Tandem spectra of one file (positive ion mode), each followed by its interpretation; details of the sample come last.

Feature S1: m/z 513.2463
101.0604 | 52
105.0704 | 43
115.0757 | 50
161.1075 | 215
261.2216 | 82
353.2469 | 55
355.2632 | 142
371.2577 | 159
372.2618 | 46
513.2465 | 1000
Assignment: Best ion formula, uncertain: C27H38NaO8+. This ion alone may not settle the call. RT 563 s.

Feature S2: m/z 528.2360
117.0550 | 247 C5H9O3+
135.0808 | 143 C9H11O+
173.0963 | 73 C12H13O+
175.1233 | 103
191.0917 | 47 C8H15O5+
227.0834 | 1000 C12H16ClO2+
228.0868 | 124
229.0804 | 211
421.0547 | 40
Assignment: Best ion formula, uncertain: C26H39ClNO8+. Likely class: Benzene and substituted derivatives. RT 574 s.

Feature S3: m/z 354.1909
73.0658 | 43 C4H9O+
101.0605 | 107 C5H9O2+
105.0706 | 1000 C8H9+
106.0738 | 83
319.1542 | 170 C18H23O5+ loss of H2O + NH3
Assignment: Likely formula C18H24O6 ([M+NH4]+, ion C18H28NO6+). RT 586 s.

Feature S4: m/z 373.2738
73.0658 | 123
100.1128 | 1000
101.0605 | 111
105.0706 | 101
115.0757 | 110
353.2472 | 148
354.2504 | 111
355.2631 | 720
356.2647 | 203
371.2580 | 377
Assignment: Ion formula C24H37O3+; adduct and structure open. RT 565 s.

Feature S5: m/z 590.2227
159.1165 | 263 C12H15+
196.0608 | 747 C9H10NO4+
284.0767 | 730 C12H14NO7+
337.2528 | 372 C24H33O+
466.2042 | 475
483.2068 | 357
484.2137 | 520 C27H32O8+•
502.2249 | 1000 C27H34O9+•
503.2310 | 271
504.2295 | 235
Assignment: Best ion formula, uncertain: C29H36NO12+. RT 588 s.

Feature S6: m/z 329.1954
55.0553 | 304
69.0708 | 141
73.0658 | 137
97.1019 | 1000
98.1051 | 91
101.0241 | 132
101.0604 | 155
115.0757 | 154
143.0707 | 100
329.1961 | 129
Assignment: Tentative formulas, best first: C17H29O6+, score 0.68. If C17H29O6+: main product ions: 115.0757 C6H11O2+, 101.0604 C5H9O2+, 101.0241 C4H5O3+, 97.1019 C7H13+, 73.0658 C4H9O+, 69.0708 C5H9+, 55.0553 C4H7+. RT 576 s.

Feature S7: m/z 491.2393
55.0190 | 921 C3H3O+
107.0497 | 490 C7H7O+
115.0759 | 942 C6H11O2+
117.0551 | 512 C5H9O3+
265.1223 | 807 C18H17O2+
293.1183 | 666
325.1438 | 770 C20H21O4+ loss of C5H14N2O4
337.2528 | 510 C24H33O+ loss of CH2N2O7
396.1819 | 805 C23H26NO5+ loss of C2H9NO3
413.1965 | 1000 C24H29O6+ loss of CH6N2O2
Assignment: Best ion formula, uncertain: C25H35N2O8+. This ion alone may not settle the call. RT 591 s.

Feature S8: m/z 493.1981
115.0757 | 81 C6H11O2+
135.0809 | 496 C9H11O+
161.0962 | 147 C11H13O+
173.0961 | 96 C12H13O+
227.0834 | 1000 C12H16ClO2+
228.0866 | 114
229.0803 | 187
335.2368 | 104 C24H31O+ loss of C2H3ClO6
353.2478 | 215 C24H33O2+ loss of C2HClO5
371.2580 | 549
Assignment: Likely formula C26H33ClO7 ([M+H]+, ion C26H34ClO7+). Likely class: Benzene and substituted derivatives. RT 575 s.
Ranked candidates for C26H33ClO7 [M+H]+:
- 12% CC(C)(c1ccc(OCC(O)CCl)cc1)c1ccc(OCC(COC2CO2)OCC2CO2)cc1 (in silico)
- 88% not listed

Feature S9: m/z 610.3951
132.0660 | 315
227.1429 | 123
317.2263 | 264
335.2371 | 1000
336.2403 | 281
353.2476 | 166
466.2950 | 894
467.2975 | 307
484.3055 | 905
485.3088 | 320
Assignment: Low-mass fragments fit 132.0660 C5H10NO3+. RT 565 s.

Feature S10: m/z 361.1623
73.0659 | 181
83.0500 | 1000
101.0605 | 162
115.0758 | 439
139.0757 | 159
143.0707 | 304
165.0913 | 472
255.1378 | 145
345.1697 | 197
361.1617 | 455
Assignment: Low-mass fragments fit 101.0605 C5H9O2+, 83.0500 C5H7O+, 73.0659 C4H9O+. RT 590 s.

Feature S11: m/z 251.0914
73.0658 | 345 C4H9O+ loss of C9H6O4
105.0341 | 138 C7H5O+ loss of C6H10O4
107.0498 | 194 C7H7O+ loss of C6H8O4
113.9640 | 126
115.0758 | 741 C6H11O2+ loss of C7H4O3
117.0550 | 118 C5H9O3+ loss of C8H6O2
121.0289 | 563 C7H5O2+ loss of C6H10O3
131.0708 | 116 C6H11O3+ loss of C7H4O2
151.0392 | 1000 C8H7O3+ loss of C5H8O2
181.0863 | 169 C10H13O3+ loss of C3H2O2
Assignment: Best ion formula, uncertain: C13H15O5+. RT 589 s.

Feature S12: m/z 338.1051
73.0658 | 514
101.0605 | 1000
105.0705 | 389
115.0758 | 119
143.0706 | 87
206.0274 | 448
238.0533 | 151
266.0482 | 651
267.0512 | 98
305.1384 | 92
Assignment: Tentative formulas, best first: C16H20NO5S+, score 0.61. The first would be C16H19NO5S as [M+H]+. If C16H20NO5S+: fragments: 266.0482 C12H12NO4S+, 238.0533 C11H12NO3S+, 206.0274 C10H8NO2S+, 115.0758 C6H11O2+, 105.0705 C8H9+, 101.0605 C5H9O2+, 73.0658 C4H9O+. RT 578 s.

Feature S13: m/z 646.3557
84.0807 | 48 C5H10N+
470.2886 | 102 C26H41NNaO5+ loss of C7H12O5
530.3099 | 40
542.3436 | 53
586.3353 | 1000 C31H49NNaO8+ loss of C2H4O2
587.3385 | 369
588.3425 | 62
646.3562 | 692 C33H53NNaO10+ precursor
Assignment: Likely formula C33H53NO10 ([M+Na]+, ion C33H53NNaO10+). RT 587 s.

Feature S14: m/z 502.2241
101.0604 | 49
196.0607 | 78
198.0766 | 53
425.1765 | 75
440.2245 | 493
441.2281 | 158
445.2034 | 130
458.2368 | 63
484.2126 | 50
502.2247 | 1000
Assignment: Losses from the precursor: CO2 to 458.2368. RT 577 s.

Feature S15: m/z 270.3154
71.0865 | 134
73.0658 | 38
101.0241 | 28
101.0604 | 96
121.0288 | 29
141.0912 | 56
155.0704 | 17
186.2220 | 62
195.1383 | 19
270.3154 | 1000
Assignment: Ion formula C18H40N+; adduct and structure open. RT 574 s.

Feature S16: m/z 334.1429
69.0709 | 201 C5H9+
73.0658 | 242 C4H9O+
101.0605 | 286 C5H9O2+
105.0706 | 223 C8H9+
115.0758 | 1000 C6H11O2+
143.0706 | 426
157.0860 | 233 C8H13O3+ loss of C13H7N
171.1017 | 191
306.1491 | 179 C20H20NO2+ loss of CO
334.1438 | 282 C21H20NO3+ precursor
Assignment: Best ion formula, uncertain: C21H20NO3+. This scan alone may not settle the call. RT 576 s.

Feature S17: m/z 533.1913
100.1129 | 309
229.0804 | 123
333.2213 | 332
351.2319 | 533
369.2426 | 299
426.2639 | 161
444.2738 | 240
497.2148 | 442 C26H34NaO8+ loss of HCl
498.2176 | 122
533.1913 | 1000 C26H35ClNaO8+ precursor
Assignment: Likely formula C26H35ClO8 ([M+Na]+, ion C26H35ClNaO8+). Likely class: Benzene and substituted derivatives. This ion alone may not settle the call. RT 573 s.

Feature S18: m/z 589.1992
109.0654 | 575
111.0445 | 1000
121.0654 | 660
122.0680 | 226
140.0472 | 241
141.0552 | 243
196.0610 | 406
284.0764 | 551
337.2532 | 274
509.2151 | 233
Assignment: Unassigned. RT 563 s.

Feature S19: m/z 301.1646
71.0866 | 407 C5H11+
73.0658 | 106 C4H9O+
87.0449 | 360 C4H7O2+
101.0604 | 72 C5H9O2+
115.0394 | 1000 C5H7O3+ loss of C10H18O3
115.0758 | 258 C6H11O2+ loss of C9H14O4
117.0550 | 92 C5H9O3+ loss of C10H16O3
143.0706 | 125
171.0653 | 144 C8H11O4+ loss of C7H14O2
301.1653 | 153 C15H25O6+ precursor
Assignment: Best ion formula, uncertain: C15H25O6+. The call may need more than this one scan. RT 563 s.

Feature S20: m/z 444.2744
100.1129 | 1000 C6H14N+
101.0606 | 257 C5H9O2+
105.0706 | 248 C8H9+
107.0498 | 473 C7H7O+
115.0758 | 518 C6H11O2+
117.0550 | 315 C5H9O3+
143.0706 | 242
333.2215 | 284 C24H29O+ loss of C2H9NO4
351.2315 | 489 C24H31O2+ loss of C2H7NO3
369.2433 | 275 C24H33O3+ loss of C2H5NO2
Assignment: Best ion formula, uncertain: C26H38NO5+. RT 585 s.

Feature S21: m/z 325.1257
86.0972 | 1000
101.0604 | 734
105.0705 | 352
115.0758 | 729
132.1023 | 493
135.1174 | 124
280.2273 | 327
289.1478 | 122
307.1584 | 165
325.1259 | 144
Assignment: Low-mass fragments fit 135.1174 C10H15+, 105.0705 C8H9+, 101.0604 C5H9O2+, 86.0972 C5H12N+. RT 586 s.

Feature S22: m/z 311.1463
69.0709 | 96 C5H9+
91.0551 | 219 C7H7+
95.0863 | 107 C7H11+
101.0606 | 123 C5H9O2+
105.0704 | 163 C8H9+
159.0653 | 1000 C7H11O4+ loss of C7H13NaO2
199.1327 | 101 C11H19O3+ loss of C3H5NaO3
235.0967 | 175
239.0889 | 563 C10H16NaO5+ loss of C4H8O
311.1475 | 454 C14H24NaO6+ precursor
Assignment: Best ion formula, uncertain: C14H24NaO6+. RT 588 s.

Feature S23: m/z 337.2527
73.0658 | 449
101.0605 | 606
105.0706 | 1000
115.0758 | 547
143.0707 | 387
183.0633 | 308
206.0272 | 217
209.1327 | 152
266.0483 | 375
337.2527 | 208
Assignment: Best ion formula, uncertain: C24H33O+. Possibly formed in the source. Much of the strong signal is not assigned to this ion. RT 585 s.

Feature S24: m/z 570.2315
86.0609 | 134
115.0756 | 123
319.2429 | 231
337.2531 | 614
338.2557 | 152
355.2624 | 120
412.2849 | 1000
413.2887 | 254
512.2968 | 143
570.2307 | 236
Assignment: Best ion formula, uncertain: C28H37NNaO10+. This ion alone may not settle the call. RT 584 s.

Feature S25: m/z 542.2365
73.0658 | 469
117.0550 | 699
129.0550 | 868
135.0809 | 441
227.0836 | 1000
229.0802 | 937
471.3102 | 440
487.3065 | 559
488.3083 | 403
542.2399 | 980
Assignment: Tentative formulas, best first: C22H41NO12P+, score 0.08. Low-mass fragments fit 117.0550 C5H9O3+, 73.0658 C4H9O+. RT 589 s.

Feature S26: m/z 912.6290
337.2527 | 95 C24H33O+
355.2631 | 123
412.2849 | 246
413.2879 | 64
430.2952 | 1000
431.2984 | 271
448.3058 | 82
Assignment: Likely formula C26H41NO5 ([2M+NH4]+, ion C52H86N3O10+). Likely class: Steroids and steroid derivatives. This ion alone may not settle the call. RT 578 s.

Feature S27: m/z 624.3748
117.0550 | 869 C5H9O3+
174.0762 | 278 C7H12NO4+
227.1432 | 233 C16H19O+
319.2421 | 502 C24H31+
335.2363 | 225 C24H31O+
337.2527 | 1000 C24H33O+
338.2559 | 276
412.2849 | 280 C26H38NO3+
510.3217 | 379 C31H44NO5+ loss of C2H10O5
528.3325 | 264 C31H46NO6+ loss of C2H8O4
Assignment: Likely formula C33H53NO10 ([M+H]+, ion C33H54NO10+). Likely class: Steroids and steroid derivatives. RT 588 s.

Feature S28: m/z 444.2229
69.0709 | 218 C5H9+
73.0658 | 161 C4H9O+
100.1129 | 65
101.0605 | 75 C5H9O2+
107.0498 | 1000 C7H7O+
108.0529 | 71
115.0757 | 83 C6H11O2+
117.0551 | 136 C5H9O3+
151.0392 | 215 C8H7O3+
221.1172 | 132 C13H17O3+
Assignment: Best ion formula, uncertain: C21H34NO9+. RT 571 s.

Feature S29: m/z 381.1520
73.0658 | 110 C4H9O+
87.0449 | 254 C4H7O2+
101.0604 | 149 C5H9O2+
105.0706 | 180 C8H9+
115.0758 | 439 C6H11O2+
143.0704 | 207
151.0371 | 276 C6H8NaO3+
267.0840 | 1000 C11H16NaO6+ loss of C6H10O2
268.0873 | 120
381.1512 | 345 C17H26NaO8+ precursor
Assignment: Best ion formula, uncertain: C17H26NaO8+. RT 584 s.

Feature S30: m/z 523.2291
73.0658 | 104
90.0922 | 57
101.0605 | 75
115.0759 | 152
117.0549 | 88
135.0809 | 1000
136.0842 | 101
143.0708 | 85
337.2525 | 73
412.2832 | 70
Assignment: Low-mass fragments fit 117.0549 C5H9O3+, 101.0605 C5H9O2+, 90.0922 C4H12NO+, 73.0658 C4H9O+. RT 588 s.

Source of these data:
Source: Fusarium fujikuroi
MS platform: Q Exactive
Study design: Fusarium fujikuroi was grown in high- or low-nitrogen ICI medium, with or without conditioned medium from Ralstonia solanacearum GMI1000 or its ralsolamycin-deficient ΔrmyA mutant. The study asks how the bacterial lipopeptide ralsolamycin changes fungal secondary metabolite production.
Sample: treatment: conditioned medium of R. solanacearum ΔrmyA mutant (no ralsolamycin); material: culture extract; medium: high-nitrogen ICI medium (60 mM NH4NO3)
Data set: Fusarium
Repository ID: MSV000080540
